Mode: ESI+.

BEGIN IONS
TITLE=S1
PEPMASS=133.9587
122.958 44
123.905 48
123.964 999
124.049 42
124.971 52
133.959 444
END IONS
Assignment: Likely inorganic or metal-containing ion. A better scan would help confirm this. Estimated probability 0.66. Retention 590 s.

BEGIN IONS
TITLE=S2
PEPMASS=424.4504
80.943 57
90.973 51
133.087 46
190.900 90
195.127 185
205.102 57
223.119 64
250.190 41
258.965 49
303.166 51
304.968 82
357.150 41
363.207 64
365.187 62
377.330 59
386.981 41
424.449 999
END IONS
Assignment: Ion formula probably C28H58NO+. A better scan would help confirm this. Retention 597 s.

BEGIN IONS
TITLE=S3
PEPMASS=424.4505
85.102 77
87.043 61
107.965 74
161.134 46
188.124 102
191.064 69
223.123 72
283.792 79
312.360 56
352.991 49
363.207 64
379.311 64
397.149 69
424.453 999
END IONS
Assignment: Ion formula probably C28H58NO+. A better scan would help confirm this. Retention 598 s.

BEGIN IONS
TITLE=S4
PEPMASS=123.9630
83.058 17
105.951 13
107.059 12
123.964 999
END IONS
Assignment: Likely inorganic or metal-containing ion. A better scan would help confirm this. Estimated probability 0.53. Retention 608 s.

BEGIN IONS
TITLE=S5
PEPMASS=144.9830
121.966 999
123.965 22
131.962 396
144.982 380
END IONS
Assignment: Likely inorganic or metal-containing ion. Estimated probability 0.80. Retention 608 s.

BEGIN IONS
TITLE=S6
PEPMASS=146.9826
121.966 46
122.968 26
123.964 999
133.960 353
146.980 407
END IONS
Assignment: Likely inorganic or metal-containing ion. Estimated probability 0.80. Retention 609 s.

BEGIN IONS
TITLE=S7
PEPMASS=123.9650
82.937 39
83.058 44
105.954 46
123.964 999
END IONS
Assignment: Likely inorganic or metal-containing ion. Estimated probability 0.80. Retention 609 s.

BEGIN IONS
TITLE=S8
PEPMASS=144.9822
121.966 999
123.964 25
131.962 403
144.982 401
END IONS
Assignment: Likely inorganic or metal-containing ion. Estimated probability 0.80. Retention 614 s.

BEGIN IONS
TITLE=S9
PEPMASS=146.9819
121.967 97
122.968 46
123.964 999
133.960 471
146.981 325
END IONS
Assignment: Likely inorganic or metal-containing ion. Estimated probability 0.80. Retention 615 s.

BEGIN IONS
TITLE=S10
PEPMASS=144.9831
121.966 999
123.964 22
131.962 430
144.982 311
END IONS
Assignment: Likely inorganic or metal-containing ion. Estimated probability 0.80. Retention 616 s.

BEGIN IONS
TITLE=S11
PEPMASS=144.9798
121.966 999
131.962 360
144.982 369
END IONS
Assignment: Likely inorganic or metal-containing ion. Estimated probability 0.80. Retention 619 s.

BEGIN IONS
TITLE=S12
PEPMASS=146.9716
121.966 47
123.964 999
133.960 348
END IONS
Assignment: Likely inorganic or metal-containing ion. Estimated probability 0.80. Retention 620 s.

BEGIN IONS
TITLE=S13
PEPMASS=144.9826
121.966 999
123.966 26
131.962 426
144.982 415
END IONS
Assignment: Likely inorganic or metal-containing ion. Estimated probability 0.80. Retention 623 s.

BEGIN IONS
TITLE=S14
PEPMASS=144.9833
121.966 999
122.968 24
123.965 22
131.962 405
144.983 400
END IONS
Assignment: Ion formula probably C5H2N2NaS+. A better scan would help confirm this. Much of the strong signal is not assigned to this ion. Retention 624 s.

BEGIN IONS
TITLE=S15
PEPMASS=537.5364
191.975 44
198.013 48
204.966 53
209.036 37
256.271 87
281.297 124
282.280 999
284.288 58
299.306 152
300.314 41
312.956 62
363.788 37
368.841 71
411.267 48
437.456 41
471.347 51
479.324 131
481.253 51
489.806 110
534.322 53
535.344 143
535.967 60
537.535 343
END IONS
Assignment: Ion C34H69N2O2+, likely [M+H]+ of C34H68N2O2; structure open. Likely class: Fatty Acyls. Estimated probability 0.81. Retention 626 s.
Peak formulas, by exact mass: 537.535 C34H69N2O2+ (precursor) | 299.306 C18H39N2O+ | 282.280 C18H36NO+
Candidates for C34H68N2O2 [M+H]+, with the chance of each: N-[2-(hexadecanoylamino)ethyl]hexadecanamide, CCCCCCCCCCCCCCCC(=O)NCCNC(=O)CCCCCCCCCCCCCCC 0.46 | 2-hexyl-N-[2-(2-hexyldecanoylamino)ethyl]decanamide, CCCCCCCCC(CCCCCC)C(=O)NCCNC(=O)C(CCCCCC)CCCCCCCC 0.03 | other 0.51

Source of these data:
Organism: Homo sapiens
Instrument: maXis
Study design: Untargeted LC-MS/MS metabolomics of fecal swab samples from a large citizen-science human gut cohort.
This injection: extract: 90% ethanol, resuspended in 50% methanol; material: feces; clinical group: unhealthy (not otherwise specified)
Study: AmericanGut3K dataset
Accession: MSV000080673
